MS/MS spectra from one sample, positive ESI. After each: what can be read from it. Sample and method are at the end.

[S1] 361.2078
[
(70.0655 32) C4H8N+,
(72.0811 26) C4H10N+,
(74.0603 9) C3H8NO+,
(84.0445 12) C4H6NO+,
(84.0809 19) C5H10N+,
(86.0966 100) C5H12N+,
(87.0554 5) C3H7N2O+,
(101.0711 5) C4H9N2O+,
(102.0551 9) C4H8NO2+,
(110.0713 7) C5H8N3+,
(116.0708 6) C5H10NO2+,
(120.0656 12) C4H10NO3+,
(129.1023 31),
(130.0500 8) C5H8NO3+,
(130.0865 7) C6H12NO2+,
(131.1180 7) C6H15N2O+,
(147.0766 8) C5H11N2O3+,
(147.1129 11) C6H15N2O2+,
(158.0924 7) C6H12N3O2+,
(175.1194 10) C6H15N4O2+,
(187.1443 12) C9H19N2O2+,
(197.1288 7) C10H17N2O2+,
(213.0871 11) C9H13N2O4+,
(215.1392 17) C10H19N2O3+,
(230.1136 6) C9H16N3O4+,
(231.0976 8) C9H15N2O5+,
(242.1500 7) C11H20N3O3+,
(243.1340 8) C11H19N2O4+
]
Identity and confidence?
[M+H]+ of C15H28N4O6; a weak lead is Leu-Gln-Thr, CC(C)CC(N)C(=O)NC(CCC(N)=O)C(=O)NC(C(=O)O)C(C)O or something close to it. RT = 0.5 min.
Candidates for C15H28N4O6 [M+H]+, with the chance of each: 0.33 Leu-Gln-Thr, CC(C)CC(N)C(=O)NC(CCC(N)=O)C(=O)NC(C(=O)O)C(C)O; 0.05 Leu-Thr-Gln, CC(C)CC(N)C(=O)NC(C(=O)NC(CCC(N)=O)C(=O)O)C(C)O; 0.05 Ile-Gln-Thr, CCC(C)C(N)C(=O)NC(CCC(N)=O)C(=O)NC(C(=O)O)C(C)O; 0.57 something else

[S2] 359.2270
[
(70.0655 61) C4H8N+,
(71.0688 4),
(72.0811 66) C4H10N+,
(74.0606 4),
(84.0445 17) C4H6NO+,
(84.0809 39) C5H10N+,
(86.0965 100) C5H12N+,
(87.0554 5) C3H7N2O+,
(101.0710 7) C4H9N2O+,
(102.0550 4),
(110.0714 8) C5H8N3+,
(116.0706 4) C5H10NO2+,
(129.1023 35),
(130.0499 47) C5H8NO3+,
(130.0863 20) C6H12NO2+,
(147.0765 83) C5H11N2O3+,
(147.1128 31) C6H15N2O2+,
(157.1335 5) C8H17N2O+,
(175.1193 9) C6H15N4O2+,
(183.1495 17) C10H19N2O+,
(184.1526 4),
(185.1649 47) C10H21N2O+,
(211.1436 6) C11H19N2O2+,
(213.1599 12) C11H21N2O2+,
(215.1392 7) C10H19N2O3+,
(260.1616 7),
(260.1966 5) C12H26N3O3+ loss of C4H5NO2,
(261.1240 5)
]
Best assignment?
[M+H]+ of C16H30N4O5; a weak lead is Leu-Val-Gln, CC(C)CC(N)C(=O)NC(C(=O)NC(CCC(N)=O)C(=O)O)C(C)C or something close to it. Likely class: Polypeptides. RT = 0.5 min

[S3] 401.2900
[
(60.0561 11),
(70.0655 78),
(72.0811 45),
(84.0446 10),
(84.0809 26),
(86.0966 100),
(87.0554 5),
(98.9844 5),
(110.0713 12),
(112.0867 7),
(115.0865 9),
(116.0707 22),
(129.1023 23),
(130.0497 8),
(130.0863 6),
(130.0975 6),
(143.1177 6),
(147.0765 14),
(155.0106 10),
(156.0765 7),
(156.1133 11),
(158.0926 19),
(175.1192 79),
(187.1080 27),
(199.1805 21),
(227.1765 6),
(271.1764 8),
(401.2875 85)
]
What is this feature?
By mass alone: 158.0926 C6H12N3O2+, 156.1133 C7H14N3O+, 156.0765 C6H10N3O2+, 147.0765 C5H11N2O3+, 143.1177 C7H15N2O+, 130.0975 C5H12N3O+, 130.0863 C6H12NO2+, 130.0497 C5H8NO3+, 116.0707 C5H10NO2+, 115.0865 C5H11N2O+, 112.0867 C5H10N3+, 110.0713 C5H8N3+, 86.0966 C5H12N+, 84.0809 C5H10N+, 84.0446 C4H6NO+, 72.0811 C4H10N+, 70.0655 C4H8N+. No formula scored well. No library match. RT = 0.5 min

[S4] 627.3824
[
(70.0655 89) C4H8N+,
(72.0811 59) C4H10N+,
(84.0810 42) C5H10N+,
(86.0966 67) C5H12N+,
(87.0554 6) C3H7N2O+,
(101.1074 12) C5H13N2+,
(110.0714 71) C5H8N3+,
(127.0499 5) C5H7N2O2+,
(127.0870 5) C6H11N2O+,
(129.1024 50),
(130.0862 21) C6H12NO2+,
(147.1127 36) C6H15N2O2+,
(155.0816 13) C7H11N2O2+,
(156.0765 6) C6H10N3O2+,
(171.1127 6) C8H15N2O2+,
(175.1194 11) C6H15N4O2+,
(185.1652 72) C10H21N2O+,
(213.1598 31) C11H21N2O2+,
(226.1550 31) C11H20N3O2+,
(240.1336 5) C11H18N3O3+,
(244.1657 100) C11H22N3O3+,
(245.1684 5),
(265.1544 5) C14H21N2O3+,
(270.1808 14) C13H24N3O3+,
(296.1603 5) C14H22N3O4+,
(341.1822 9),
(398.2050 10),
(627.3854 40) precursor
]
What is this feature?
C28H51N8O8+; most likely C28H50N8O8 as [M+H]+. No structure assigned. RT = 0.5 min

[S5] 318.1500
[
(70.0655 100) C4H8N+,
(71.0688 2),
(72.0811 12) C4H10N+,
(84.0445 3),
(84.0809 5) C5H10N+,
(86.0965 34) C5H12N+,
(102.0551 3),
(110.0714 3),
(129.1023 4),
(130.0499 3),
(130.0863 3),
(141.1023 34) C7H13N2O+,
(143.1180 8) C7H15N2O+,
(147.1129 3),
(148.0605 2),
(150.0585 7) C5H12NO2S+,
(169.0973 25) C8H13N2O2+,
(173.0920 5) C7H13N2O3+,
(183.1130 2),
(185.1650 4) C10H21N2O+,
(201.0880 2),
(201.1234 4) C9H17N2O3+,
(221.0957 7) C8H17N2O3S+ loss of C5H7NO,
(229.1185 3),
(318.1474 5) precursor
]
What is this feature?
[M+H]+ of C13H23N3O4S; a weak lead is Pro-Ala-Met, CSCCC(NC(=O)C(C)NC(=O)C1CCCN1)C(=O)O or something close to it. Likely class: Carboxylic acids and derivatives. RT = 0.5 min.
Candidates for C13H23N3O4S [M+H]+, with the chance of each: 0.55 Pro-Ala-Met, CSCCC(NC(=O)C(C)NC(=O)C1CCCN1)C(=O)O; 0.45 something else

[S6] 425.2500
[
(70.0655 24) C4H8N+,
(72.0811 24) C4H10N+,
(74.0604 5) C3H8NO+,
(84.0446 11) C4H6NO+,
(84.0810 18) C5H10N+,
(86.0966 23) C5H12N+,
(87.0556 6) C3H7N2O+,
(102.0549 12) C4H8NO2+,
(110.0714 100) C5H8N3+,
(120.0806 11) C8H10N+,
(129.1023 15),
(136.0759 16) C8H10NO+,
(138.0659 8) C6H8N3O+,
(143.1178 5) C7H15N2O+,
(156.0769 55) C6H10N3O2+,
(164.1183 13) C9H14N3+,
(182.0812 5) C9H12NO3+,
(185.1650 4) C10H21N2O+,
(195.0876 5) C8H11N4O2+,
(209.1046 8),
(209.1398 34) C10H17N4O+,
(213.0994 9),
(223.1555 7) C11H19N4O+,
(237.1351 27) C11H17N4O2+,
(251.1510 8) C12H19N4O2+,
(255.1463 4),
(332.2079 5) C17H26N5O2+ loss of C2H7NO3,
(425.2532 12) precursor
]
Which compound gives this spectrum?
C19H33N6O5+; most likely C19H32N6O5 as [M+H]+. No structure assigned. RT = 0.5 min

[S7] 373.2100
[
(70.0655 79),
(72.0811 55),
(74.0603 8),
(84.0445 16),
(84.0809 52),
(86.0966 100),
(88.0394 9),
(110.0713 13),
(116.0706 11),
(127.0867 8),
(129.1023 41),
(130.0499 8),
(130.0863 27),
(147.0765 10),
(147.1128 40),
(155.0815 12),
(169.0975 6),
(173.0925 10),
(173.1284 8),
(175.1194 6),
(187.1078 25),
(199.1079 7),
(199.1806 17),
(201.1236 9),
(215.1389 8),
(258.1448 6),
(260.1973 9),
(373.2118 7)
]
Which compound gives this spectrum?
By mass alone: 173.1284 C8H17N2O2+, 173.0925 C7H13N2O3+, 169.0975 C8H13N2O2+, 155.0815 C7H11N2O2+, 147.1128 C6H15N2O2+, 147.0765 C5H11N2O3+, 130.0863 C6H12NO2+, 130.0499 C5H8NO3+, 127.0867 C6H11N2O+, 116.0706 C5H10NO2+, 110.0713 C5H8N3+, 88.0394 C3H6NO2+, 86.0966 C5H12N+, 84.0809 C5H10N+, 84.0445 C4H6NO+, 74.0603 C3H8NO+, 72.0811 C4H10N+, 70.0655 C4H8N+. Formula candidates: C14H34N2O7P+ 0.23; C19H30N2NaO4+ 0.08. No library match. RT = 0.5 min

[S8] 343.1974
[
(70.0655 100) C4H8N+,
(71.0687 3),
(72.0811 14) C4H10N+,
(83.0606 3),
(84.0445 6) C4H6NO+,
(84.0810 12) C5H10N+,
(86.0966 27) C5H12N+,
(101.0710 3),
(102.0550 3),
(110.0714 45) C5H8N3+,
(111.0749 6),
(115.0867 5) C5H11N2O+,
(116.0707 13) C5H10NO2+,
(118.0865 4),
(129.1023 11),
(130.0499 4),
(141.1022 3),
(156.0768 6) C6H10N3O2+,
(183.1130 6) C9H15N2O2+,
(183.1489 4),
(199.1079 16) C9H15N2O3+,
(213.0870 5) C9H13N2O4+,
(215.1393 9) C10H19N2O3+,
(226.1190 7) C10H16N3O3+,
(227.1028 16) C10H15N2O4+,
(228.1351 8) C10H18N3O3+,
(229.1180 5) C10H17N2O4+,
(343.2003 4) precursor
]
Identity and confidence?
C15H27N4O5+; most likely C15H26N4O5 as [M+H]+. No structure assigned. This scan alone may not settle the call. RT = 0.5 min.
Candidates for C15H26N4O5 [M+H]+, with the chance of each: 0.17 Leu-Asn-Pro, CC(C)CC(N)C(=O)NC(CC(N)=O)C(=O)N1CCCC1C(=O)O; 0.83 something else

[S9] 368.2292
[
(70.0654 15) C4H8N+,
(72.0811 15) C4H10N+,
(74.0604 4) C3H8NO+,
(83.0605 3),
(84.0446 8) C4H6NO+,
(84.0809 11) C5H10N+,
(86.0965 18) C5H12N+,
(88.0394 3),
(102.0551 4),
(110.0713 100) C5H8N3+,
(111.0748 4),
(120.0808 17) C8H10N+,
(129.1021 9),
(136.0759 15) C8H10NO+,
(138.0660 9) C6H8N3O+,
(156.0769 25) C6H10N3O2+,
(164.1184 10) C9H14N3+,
(175.1193 3),
(178.1341 9) C10H16N3+,
(192.1132 3),
(207.1134 3),
(209.1399 34) C10H17N4O+,
(223.1556 20) C11H19N4O+,
(224.1581 3),
(237.1348 25) C11H17N4O2+,
(251.1504 12) C12H19N4O2+,
(255.1452 4),
(368.2307 10) precursor
]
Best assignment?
C17H30N5O4+; most likely C17H29N5O4 as [M+H]+. No structure assigned. RT = 0.5 min.
Candidates for C17H29N5O4 [M+H]+, with the chance of each: 0.17 CCC(C)C(NC(=O)C(NC(=O)C(N)Cc1cnc[nH]1)C(C)C)C(=O)O; 0.06 CC(C)CC(NC(=O)C(NC(=O)C(N)Cc1cnc[nH]1)C(C)C)C(=O)O; 0.77 something else

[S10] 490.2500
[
(70.0655 33) C4H8N+,
(72.0811 40) C4H10N+,
(74.0603 12) C3H8NO+,
(84.0445 34) C4H6NO+,
(84.0809 64) C5H10N+,
(86.0966 100) C5H12N+,
(98.0966 11) C6H12N+,
(101.0710 26) C4H9N2O+,
(102.0550 27) C4H8NO2+,
(104.0528 20),
(110.0714 12) C5H8N3+,
(120.0655 12) C4H10NO3+,
(129.0657 12) C5H9N2O2+,
(129.1023 59),
(130.0502 12) C5H8NO3+,
(130.0863 15) C6H12NO2+,
(147.0767 12) C5H11N2O3+,
(147.1128 17) C6H15N2O2+,
(157.1336 26) C8H17N2O+,
(175.1192 13) C6H15N4O2+,
(185.1287 14) C9H17N2O2+,
(187.0716 18) C7H11N2O4+,
(187.1080 16) C8H15N2O3+,
(187.1440 14) C9H19N2O2+,
(197.1289 13) C10H17N2O2+,
(215.1391 14) C10H19N2O3+,
(231.0972 20) C9H15N2O5+,
(244.1660 16) C11H22N3O3+
]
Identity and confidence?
Ion formula probably C20H36N5O9+. RT = 0.5 min

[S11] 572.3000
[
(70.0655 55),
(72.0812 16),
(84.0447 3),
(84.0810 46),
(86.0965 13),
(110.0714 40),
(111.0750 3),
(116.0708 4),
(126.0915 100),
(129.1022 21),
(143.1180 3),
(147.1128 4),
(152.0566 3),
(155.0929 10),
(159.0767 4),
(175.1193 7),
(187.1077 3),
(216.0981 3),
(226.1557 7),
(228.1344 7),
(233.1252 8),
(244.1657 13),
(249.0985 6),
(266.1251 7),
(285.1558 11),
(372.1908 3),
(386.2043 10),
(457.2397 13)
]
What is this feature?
By mass alone: 155.0929 C6H11N4O+, 126.0915 C7H12NO+, 110.0714 C5H8N3+, 86.0965 C5H12N+, 84.0810 C5H10N+, 72.0812 C4H10N+, 70.0655 C4H8N+. No formula scored well. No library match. RT = 0.5 min

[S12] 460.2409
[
(70.0655 36) C4H8N+,
(72.0811 69) C4H10N+,
(74.0604 10) C3H8NO+,
(84.0446 28) C4H6NO+,
(84.0809 46) C5H10N+,
(86.0966 100) C5H12N+,
(101.0711 29) C4H9N2O+,
(102.0550 13) C4H8NO2+,
(126.0918 13) C7H12NO+,
(129.0660 9) C5H9N2O2+,
(129.1022 57),
(130.0499 13) C5H8NO3+,
(130.0865 12) C6H12NO2+,
(147.0767 10) C5H11N2O3+,
(147.1131 19) C6H15N2O2+,
(157.1336 11) C8H17N2O+,
(173.1288 14) C8H17N2O2+,
(185.1649 15) C10H21N2O+,
(201.0867 15) C8H13N2O4+,
(201.1242 10) C9H17N2O3+,
(213.0870 9) C9H13N2O4+,
(215.1392 13) C10H19N2O3+,
(217.1178 13) C9H17N2O4+,
(228.1349 9) C10H18N3O3+,
(230.1133 18) C9H16N3O4+,
(231.0977 11) C9H15N2O5+,
(248.1243 9) C9H18N3O5+,
(290.1715 10) C12H24N3O5+
]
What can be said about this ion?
C19H34N5O8+; most likely C19H33N5O8 as [M+H]+. No structure assigned. This scan alone may not settle the call. RT = 0.5 min

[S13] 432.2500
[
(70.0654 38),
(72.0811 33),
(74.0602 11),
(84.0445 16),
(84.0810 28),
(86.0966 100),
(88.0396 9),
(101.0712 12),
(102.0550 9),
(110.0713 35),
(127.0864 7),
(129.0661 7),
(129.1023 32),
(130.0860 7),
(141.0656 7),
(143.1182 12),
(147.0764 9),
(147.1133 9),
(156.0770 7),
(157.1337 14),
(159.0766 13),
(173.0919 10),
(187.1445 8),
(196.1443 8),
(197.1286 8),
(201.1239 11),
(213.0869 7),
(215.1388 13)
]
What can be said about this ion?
By mass alone: 173.0919 C7H13N2O3+, 159.0766 C6H11N2O3+, 157.1337 C8H17N2O+, 156.0770 C6H10N3O2+, 147.1133 C6H15N2O2+, 147.0764 C5H11N2O3+, 143.1182 C7H15N2O+, 141.0656 C6H9N2O2+, 130.0860 C6H12NO2+, 129.0661 C5H9N2O2+, 127.0864 C6H11N2O+, 110.0713 C5H8N3+, 102.0550 C4H8NO2+, 101.0712 C4H9N2O+, 88.0396 C3H6NO2+, 86.0966 C5H12N+, 84.0810 C5H10N+, 84.0445 C4H6NO+, 74.0602 C3H8NO+, 72.0811 C4H10N+, 70.0654 C4H8N+. Formula candidates: C23H34N3O5+ 0.10. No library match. RT = 0.6 min

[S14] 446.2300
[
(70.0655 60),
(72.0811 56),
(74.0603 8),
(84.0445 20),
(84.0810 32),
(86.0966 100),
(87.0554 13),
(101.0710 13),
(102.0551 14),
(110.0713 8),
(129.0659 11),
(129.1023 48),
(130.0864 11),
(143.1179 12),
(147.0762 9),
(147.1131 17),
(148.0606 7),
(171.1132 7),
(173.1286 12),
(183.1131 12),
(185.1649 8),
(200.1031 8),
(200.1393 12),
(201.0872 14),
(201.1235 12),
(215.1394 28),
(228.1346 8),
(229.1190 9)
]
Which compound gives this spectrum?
By mass alone: 173.1286 C8H17N2O2+, 171.1132 C8H15N2O2+, 148.0606 C5H10NO4+, 147.1131 C6H15N2O2+, 147.0762 C5H11N2O3+, 143.1179 C7H15N2O+, 130.0864 C6H12NO2+, 129.0659 C5H9N2O2+, 110.0713 C5H8N3+, 102.0551 C4H8NO2+, 101.0710 C4H9N2O+, 87.0554 C3H7N2O+, 86.0966 C5H12N+, 84.0810 C5H10N+, 84.0445 C4H6NO+, 74.0603 C3H8NO+, 72.0811 C4H10N+, 70.0655 C4H8N+. No formula scored well. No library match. RT = 0.6 min

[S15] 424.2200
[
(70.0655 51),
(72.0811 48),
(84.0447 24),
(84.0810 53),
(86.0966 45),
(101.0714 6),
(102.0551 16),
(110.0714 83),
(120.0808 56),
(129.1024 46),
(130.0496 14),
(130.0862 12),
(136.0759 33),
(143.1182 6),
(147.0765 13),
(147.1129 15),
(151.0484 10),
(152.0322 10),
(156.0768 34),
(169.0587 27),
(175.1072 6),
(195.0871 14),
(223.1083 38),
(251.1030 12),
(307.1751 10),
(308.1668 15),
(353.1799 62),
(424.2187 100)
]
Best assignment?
By mass alone: 156.0768 C6H10N3O2+, 147.1129 C6H15N2O2+, 147.0765 C5H11N2O3+, 143.1182 C7H15N2O+, 136.0759 C8H10NO+, 130.0862 C6H12NO2+, 130.0496 C5H8NO3+, 120.0808 C8H10N+, 110.0714 C5H8N3+, 102.0551 C4H8NO2+, 101.0714 C4H9N2O+, 86.0966 C5H12N+, 84.0810 C5H10N+, 84.0447 C4H6NO+, 72.0811 C4H10N+, 70.0655 C4H8N+. No formula scored well. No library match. RT = 0.6 min

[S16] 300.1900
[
(70.0655 100) C4H8N+,
(72.0811 11) C4H10N+,
(84.0446 7) C4H6NO+,
(84.0810 15) C5H10N+,
(86.0965 56) C5H12N+,
(102.0549 5) C4H8NO2+,
(110.0714 5) C5H8N3+,
(116.0708 3),
(127.0866 3),
(129.1021 7),
(130.0866 4),
(141.0658 5) C6H9N2O2+,
(143.1184 5) C7H15N2O+,
(147.1129 3),
(156.0768 3),
(159.0763 7) C6H11N2O3+,
(183.1493 35) C10H19N2O+,
(187.0713 4),
(187.1078 26) C8H15N2O3+,
(201.1234 3),
(203.1397 5) C9H19N2O3+ loss of C5H7NO,
(211.1442 13) C11H19N2O2+ loss of C3H7NO2,
(300.1920 6) precursor
]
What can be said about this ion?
C14H26N3O4+; most likely C14H25N3O4 as [M+H]+. No structure assigned. RT = 0.6 min.
Candidates for C14H25N3O4 [M+H]+, with the chance of each: 0.16 Ile-Pro-Ala, CCC(C)C(N)C(=O)N1CCCC1C(=O)NC(C)C(=O)O; 0.11 Leu-Pro-Ala, CC(C)CC(N)C(=O)N1CCCC1C(=O)NC(C)C(=O)O; 0.73 something else

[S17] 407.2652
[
(56.0499 8) C3H6N+,
(70.0655 100) C4H8N+,
(72.0811 27) C4H10N+,
(74.0603 12) C3H8NO+,
(84.0445 19) C4H6NO+,
(84.0809 48) C5H10N+,
(86.0966 67) C5H12N+,
(102.0550 14) C4H8NO2+,
(104.0529 26),
(110.0715 29) C5H8N3+,
(116.0706 9) C5H10NO2+,
(120.0808 51) C8H10N+,
(126.0550 7) C6H8NO2+,
(129.1023 43),
(130.0863 41) C6H12NO2+,
(136.0759 27) C8H10NO+,
(147.1128 60) C6H15N2O2+,
(150.0585 8),
(170.0607 5) C11H8NO+,
(173.1288 22) C8H17N2O2+,
(182.0798 6),
(189.0866 10) C7H13N2O4+,
(199.1078 20) C9H15N2O3+,
(213.1232 13) C10H17N2O3+,
(227.1027 16) C10H15N2O4+,
(233.1650 27) C14H21N2O+,
(293.1129 9),
(407.2700 19) precursor
]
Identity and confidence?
[M+H]+ of C21H34N4O4; a weak lead is FIK, CCC(C)C(NC(=O)C(N)Cc1ccccc1)C(=O)NC(CCCCN)C(=O)O or something close to it. Likely class: Polypeptides. RT = 0.6 min.
Candidates for C21H34N4O4 [M+H]+, with the chance of each: 0.19 phenylalanylleucyllysine, CC(C)CC(NC(=O)C(N)Cc1ccccc1)C(=O)NC(CCCCN)C(=O)O; 0.13 FIK, CCC(C)C(NC(=O)C(N)Cc1ccccc1)C(=O)NC(CCCCN)C(=O)O; 0.03 leucylphenylalanyllysine, CC(C)CC(N)C(=O)NC(Cc1ccccc1)C(=O)NC(CCCCN)C(=O)O; 0.65 something else

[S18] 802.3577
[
(69.0700 2),
(70.0655 33) C4H8N+,
(74.0603 6) C3H8NO+,
(84.0446 11) C4H6NO+,
(86.0966 100) C5H12N+,
(101.0711 11) C4H9N2O+,
(134.0449 2),
(167.0806 2),
(171.0762 7) C7H11N2O3+,
(183.1493 12) C10H19N2O+,
(185.0923 24) C8H13N2O3+,
(196.0606 16) C9H10NO4+,
(213.0870 26) C9H13N2O4+,
(216.0986 2),
(225.0981 4) C9H13N4O3+,
(226.0831 7),
(235.0918 4),
(242.1494 3),
(243.1095 3),
(308.1616 4),
(326.1732 12) C16H20N7O+,
(327.1299 4),
(331.1255 2),
(442.1594 3),
(454.2301 7),
(626.6210 2)
]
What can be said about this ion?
C32H52N9O15+; most likely C32H51N9O15 as [M+H]+. No structure assigned. RT = 0.6 min.
Candidates for C32H51N9O15 [M+H]+, with the chance of each: 0.17 CCC(C)C(NC(=O)C1CCCN1C(=O)C(N)CC(=O)O)C(=O)NC(CCC(N)=O)C(=O)NC(CC(N)=O)C(=O)NC(C(=O)NC(CC(=O)O)C(=O)O)C(C)O (in silico); 0.83 something else

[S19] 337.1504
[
(55.0547 3),
(60.0448 6) C2H6NO+,
(70.0654 32) C4H8N+,
(72.0811 17) C4H10N+,
(74.0601 2),
(76.0395 6) C2H6NO2+,
(84.0446 11) C4H6NO+,
(84.0809 16) C5H10N+,
(86.0966 33) C5H12N+,
(87.0554 3),
(102.0550 3),
(110.0714 15) C5H8N3+,
(116.0707 3),
(120.0808 100) C8H10N+,
(121.0845 5),
(127.0864 3),
(129.1020 10),
(130.0497 2),
(130.0865 7) C6H12NO2+,
(133.0606 11) C4H9N2O3+,
(136.0761 6) C8H10NO+,
(147.1128 7) C6H15N2O2+,
(155.0816 5) C7H11N2O2+,
(156.0773 5) C6H10N3O2+,
(177.1023 96) C10H13N2O+,
(178.1062 3),
(205.0971 17) C11H13N2O2+,
(319.1405 3)
]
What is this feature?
[M+H]+ of C15H20N4O5; a weak lead is NCC(=O)NC(Cc1ccccc1)C(=O)NCC(=O)NCC(=O)O or something close to it. Likely class: Polypeptides. RT = 0.6 min.
Candidates for C15H20N4O5 [M+H]+, with the chance of each: 0.52 NCC(=O)NC(Cc1ccccc1)C(=O)NCC(=O)NCC(=O)O; 0.48 something else

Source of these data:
Organism or sample type: Mus musculus
Instrument: Q Exactive
Extract: methanol-water (1:1)
Method: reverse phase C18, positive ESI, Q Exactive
Data set: ABX 3D Mouse Plates 1-16
